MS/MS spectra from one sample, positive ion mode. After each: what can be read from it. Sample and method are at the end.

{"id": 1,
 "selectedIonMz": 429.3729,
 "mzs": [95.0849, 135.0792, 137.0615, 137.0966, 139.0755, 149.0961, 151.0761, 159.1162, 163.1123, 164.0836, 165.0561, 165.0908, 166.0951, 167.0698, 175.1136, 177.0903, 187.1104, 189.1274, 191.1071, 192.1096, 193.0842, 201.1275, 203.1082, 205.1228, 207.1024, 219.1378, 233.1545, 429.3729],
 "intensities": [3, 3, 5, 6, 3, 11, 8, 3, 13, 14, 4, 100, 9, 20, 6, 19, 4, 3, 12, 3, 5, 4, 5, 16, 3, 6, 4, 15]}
Main product ions: 205.1228 C13H17O2+, 191.1071 C12H15O2+, 177.0903 C11H13O2+, 165.0908 C10H13O2+, 163.1123 C11H15O+, 149.0961 C10H13O+. Best ion formula, uncertain: C29H49O2+. Confidence 0.58. Retention time: 10.7 min.
Ranked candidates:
- Cc1c(C)c2c(c(C)c1O)C=CC(C)(CCCC(C)CCCC(C)CCCC(C)C)O2 as [M+H]+: 30%
- Tocopherylquinone, CC1=C(C)C(=O)C(CCC(C)(O)CCCC(C)CCCC(C)CCCC(C)C)=C(C)C1=O as [M+H-H2O]+: 7%
- none of these: 63%

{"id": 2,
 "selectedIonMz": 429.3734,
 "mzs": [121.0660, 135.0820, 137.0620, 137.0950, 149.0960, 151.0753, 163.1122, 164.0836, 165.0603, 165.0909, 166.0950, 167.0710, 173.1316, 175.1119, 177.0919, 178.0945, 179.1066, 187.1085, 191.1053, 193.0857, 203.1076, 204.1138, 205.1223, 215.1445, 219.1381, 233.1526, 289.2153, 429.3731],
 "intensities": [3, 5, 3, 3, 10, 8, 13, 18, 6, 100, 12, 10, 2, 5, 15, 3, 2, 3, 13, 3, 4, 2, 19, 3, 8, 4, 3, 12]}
Fragment formulas: 205.1223 C13H17O2+, 165.0909 C10H13O2+. C29H49O2+; most likely C29H48O2 as [M+H]+. No structure assigned. Confidence 0.73. Retention time: 10.8 min.
Ranked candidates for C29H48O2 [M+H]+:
- C=C(C)CCCC(C)CCCC(C)CCCC1(C)CCc2c(C)c(O)c(C)c(C)c2O1: 30%
- C=C(C)C(CCC(C)CCCC(C)C)CCC1(C)CCc2c(C)c(O)c(C)c(C)c2O1: 3%
- none of these: 67%

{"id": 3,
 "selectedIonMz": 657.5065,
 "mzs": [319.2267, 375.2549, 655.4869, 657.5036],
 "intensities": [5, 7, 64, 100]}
Ion formula C39H70NaO6+; adduct and structure open. This scan alone may not settle the call. Retention time: 10.8 min.

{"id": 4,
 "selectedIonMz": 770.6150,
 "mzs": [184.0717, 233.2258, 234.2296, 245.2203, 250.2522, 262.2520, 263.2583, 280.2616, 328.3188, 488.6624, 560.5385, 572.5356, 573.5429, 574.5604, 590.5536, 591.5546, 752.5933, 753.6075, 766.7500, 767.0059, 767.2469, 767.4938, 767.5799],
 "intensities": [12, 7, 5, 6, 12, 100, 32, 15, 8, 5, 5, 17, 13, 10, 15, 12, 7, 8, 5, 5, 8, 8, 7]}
Ion formula C44H84NO9+; adduct and structure open. This scan alone may not settle the call. Retention time: 11.1 min.

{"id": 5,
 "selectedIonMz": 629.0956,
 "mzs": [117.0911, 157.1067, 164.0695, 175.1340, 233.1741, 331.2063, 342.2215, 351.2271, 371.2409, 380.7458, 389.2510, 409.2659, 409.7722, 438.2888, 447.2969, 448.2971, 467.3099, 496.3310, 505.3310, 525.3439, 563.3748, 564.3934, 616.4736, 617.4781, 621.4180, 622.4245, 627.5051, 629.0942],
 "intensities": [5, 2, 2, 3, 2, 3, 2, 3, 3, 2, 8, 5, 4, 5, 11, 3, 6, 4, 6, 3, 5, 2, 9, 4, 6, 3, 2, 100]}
Fragments with one fitting formula: 117.0911 C6H13O2+. Retention time: 11.1 min.

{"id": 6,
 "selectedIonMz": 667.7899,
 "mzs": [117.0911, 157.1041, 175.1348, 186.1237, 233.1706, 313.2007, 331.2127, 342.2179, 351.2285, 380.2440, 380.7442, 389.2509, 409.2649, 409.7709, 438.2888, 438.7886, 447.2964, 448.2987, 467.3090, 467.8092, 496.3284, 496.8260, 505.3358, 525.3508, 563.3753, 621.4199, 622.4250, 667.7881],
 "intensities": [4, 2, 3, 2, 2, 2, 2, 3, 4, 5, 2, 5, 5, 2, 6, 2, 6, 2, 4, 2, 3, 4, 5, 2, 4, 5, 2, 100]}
Fragments with one fitting formula: 117.0911 C6H13O2+. Retention time: 11.6 min.

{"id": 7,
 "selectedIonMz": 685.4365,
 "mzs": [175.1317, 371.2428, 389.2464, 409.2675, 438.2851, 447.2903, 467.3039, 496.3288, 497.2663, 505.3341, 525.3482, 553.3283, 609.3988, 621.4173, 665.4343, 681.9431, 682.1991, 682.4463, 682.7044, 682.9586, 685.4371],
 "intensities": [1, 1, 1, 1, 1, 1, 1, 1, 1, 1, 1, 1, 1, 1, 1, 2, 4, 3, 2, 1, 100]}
Best ion formula, uncertain: C42H63NaO4P+. Another ion of the same compound would help confirm this. Retention time: 11.8 min.

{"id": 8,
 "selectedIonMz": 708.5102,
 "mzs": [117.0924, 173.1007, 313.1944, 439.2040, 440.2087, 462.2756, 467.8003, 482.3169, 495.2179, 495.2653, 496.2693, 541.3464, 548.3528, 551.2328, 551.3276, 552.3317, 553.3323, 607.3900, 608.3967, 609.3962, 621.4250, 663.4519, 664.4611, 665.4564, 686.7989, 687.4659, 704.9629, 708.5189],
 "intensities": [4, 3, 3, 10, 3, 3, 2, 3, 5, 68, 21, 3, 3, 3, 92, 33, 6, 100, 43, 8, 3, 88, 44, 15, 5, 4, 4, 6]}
Candidate ion formulas, none certain: C46H66N3O3+ 0.19. Neutral losses: C2H7N to 663.4519. Retention time: 11.8 min.

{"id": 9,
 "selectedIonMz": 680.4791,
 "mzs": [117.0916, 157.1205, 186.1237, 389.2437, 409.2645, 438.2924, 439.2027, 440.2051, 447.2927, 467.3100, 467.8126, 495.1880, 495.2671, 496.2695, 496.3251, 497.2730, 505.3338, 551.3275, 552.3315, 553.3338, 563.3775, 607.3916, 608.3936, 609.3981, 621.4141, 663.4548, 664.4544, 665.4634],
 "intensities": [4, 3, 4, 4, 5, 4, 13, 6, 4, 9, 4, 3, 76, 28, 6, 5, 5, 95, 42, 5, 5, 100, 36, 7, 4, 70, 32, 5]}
Main product ions: 663.4548 C42H64O4P+, 607.3916 C38H56O4P+, 551.3275 C34H48O4P+, 495.2671 C30H40O4P+, 439.2027 C26H32O4P+. [M+NH4]+ of C42H63O4P, probably Tris(2,4-di-tert-butylphenyl)phosphate, CC(C)(C)c1ccc(OP(=O)(Oc2ccc(C(C)(C)C)cc2C(C)(C)C)Oc2ccc(C(C)(C)C)cc2C(C)(C)C)c(C(C)(C)C)c1. Confidence 0.74. Retention time: 11.8 min.
Ranked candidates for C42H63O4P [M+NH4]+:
- Tris(2,4-di-tert-butylphenyl)phosphate, CC(C)(C)c1ccc(OP(=O)(Oc2ccc(C(C)(C)C)cc2C(C)(C)C)Oc2ccc(C(C)(C)C)cc2C(C)(C)C)c(C(C)(C)C)c1: 74%
- none of these: 26%

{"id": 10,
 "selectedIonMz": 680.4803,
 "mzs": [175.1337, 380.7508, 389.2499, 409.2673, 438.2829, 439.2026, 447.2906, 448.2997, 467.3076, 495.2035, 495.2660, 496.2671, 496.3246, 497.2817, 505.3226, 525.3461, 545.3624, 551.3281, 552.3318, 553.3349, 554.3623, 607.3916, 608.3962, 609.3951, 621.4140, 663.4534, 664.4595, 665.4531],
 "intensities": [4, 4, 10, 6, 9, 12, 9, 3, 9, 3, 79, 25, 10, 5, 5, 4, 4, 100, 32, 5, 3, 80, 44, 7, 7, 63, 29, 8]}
Main product ions: 663.4534 C42H64O4P+, 607.3916 C38H56O4P+, 551.3281 C34H48O4P+, 495.2660 C30H40O4P+. [M+NH4]+ of C42H63O4P, probably Tris(2,4-di-tert-butylphenyl)phosphate, CC(C)(C)c1ccc(OP(=O)(Oc2ccc(C(C)(C)C)cc2C(C)(C)C)Oc2ccc(C(C)(C)C)cc2C(C)(C)C)c(C(C)(C)C)c1. Likely class: Organic phosphoric acids and derivatives. Confidence 0.82. Retention time: 11.8 min.
Ranked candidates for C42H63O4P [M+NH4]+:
- Tris(2,4-di-tert-butylphenyl)phosphate, CC(C)(C)c1ccc(OP(=O)(Oc2ccc(C(C)(C)C)cc2C(C)(C)C)Oc2ccc(C(C)(C)C)cc2C(C)(C)C)c(C(C)(C)C)c1: 82%
- none of these: 18%

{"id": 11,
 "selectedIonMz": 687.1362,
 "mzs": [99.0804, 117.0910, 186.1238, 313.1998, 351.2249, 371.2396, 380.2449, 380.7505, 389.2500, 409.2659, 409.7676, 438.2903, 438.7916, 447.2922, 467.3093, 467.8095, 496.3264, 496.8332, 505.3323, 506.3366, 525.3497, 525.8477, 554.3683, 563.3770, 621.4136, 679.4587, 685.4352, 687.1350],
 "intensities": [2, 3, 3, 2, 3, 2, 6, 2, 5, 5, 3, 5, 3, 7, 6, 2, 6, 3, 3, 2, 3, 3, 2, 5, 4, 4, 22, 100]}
Fragments with one fitting formula: 117.0910 C6H13O2+, 99.0804 C6H11O+. Retention time: 11.8 min.

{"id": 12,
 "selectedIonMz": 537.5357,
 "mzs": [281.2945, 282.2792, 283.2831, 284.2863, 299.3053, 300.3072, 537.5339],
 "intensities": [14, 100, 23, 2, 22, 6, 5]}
Fragments: 299.3053 C18H39N2O+, 282.2792 C18H36NO+, 281.2945 C18H37N2+. [M+H]+ of C34H68N2O2; a weak lead is N-[2-(hexadecanoylamino)ethyl]hexadecanamide, CCCCCCCCCCCCCCCC(=O)NCCNC(=O)CCCCCCCCCCCCCCC or something close to it. Likely class: Fatty Acyls. Confidence 0.68. Retention time: 12.0 min.
Ranked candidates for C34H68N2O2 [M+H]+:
- N-[2-(hexadecanoylamino)ethyl]hexadecanamide, CCCCCCCCCCCCCCCC(=O)NCCNC(=O)CCCCCCCCCCCCCCC: 68%
- none of these: 32%

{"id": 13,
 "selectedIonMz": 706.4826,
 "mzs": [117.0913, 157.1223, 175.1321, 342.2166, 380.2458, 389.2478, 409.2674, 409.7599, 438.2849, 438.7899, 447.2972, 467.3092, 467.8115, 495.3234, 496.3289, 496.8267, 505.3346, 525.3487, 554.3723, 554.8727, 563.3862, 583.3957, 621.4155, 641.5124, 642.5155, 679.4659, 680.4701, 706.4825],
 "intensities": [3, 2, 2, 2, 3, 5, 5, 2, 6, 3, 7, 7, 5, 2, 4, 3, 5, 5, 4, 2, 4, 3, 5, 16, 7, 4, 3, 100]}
Fragments with one fitting formula: 157.1223 C9H17O2+, 117.0913 C6H13O2+. Retention time: 12.1 min.

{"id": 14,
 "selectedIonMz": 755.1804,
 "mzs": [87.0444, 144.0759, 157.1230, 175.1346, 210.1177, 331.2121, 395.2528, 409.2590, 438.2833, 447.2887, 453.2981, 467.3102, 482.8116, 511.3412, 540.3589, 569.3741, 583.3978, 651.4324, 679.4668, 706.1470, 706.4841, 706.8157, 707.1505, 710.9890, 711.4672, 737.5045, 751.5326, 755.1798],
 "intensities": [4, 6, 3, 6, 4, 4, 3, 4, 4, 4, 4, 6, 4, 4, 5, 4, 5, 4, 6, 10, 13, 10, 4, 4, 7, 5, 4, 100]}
Fragments with one fitting formula: 157.1230 C9H17O2+, 87.0444 C4H7O2+. Retention time: 12.2 min.

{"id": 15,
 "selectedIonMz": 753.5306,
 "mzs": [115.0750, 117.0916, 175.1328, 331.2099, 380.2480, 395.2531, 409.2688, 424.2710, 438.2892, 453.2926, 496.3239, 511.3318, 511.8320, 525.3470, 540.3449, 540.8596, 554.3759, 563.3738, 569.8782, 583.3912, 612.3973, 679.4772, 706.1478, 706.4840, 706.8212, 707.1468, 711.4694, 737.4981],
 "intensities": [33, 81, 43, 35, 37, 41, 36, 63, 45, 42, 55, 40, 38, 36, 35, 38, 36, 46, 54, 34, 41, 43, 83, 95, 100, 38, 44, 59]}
Best ion formula, uncertain: C41H77NaO8P+. What was isolated is the M+2 isotope of that ion. Retention time: 12.3 min.

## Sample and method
Source given for the study: food metagenome
MS platform: maXis
Sample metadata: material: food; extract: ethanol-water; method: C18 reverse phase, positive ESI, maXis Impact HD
Dataset: GFOP - Food - Plate1-26;28
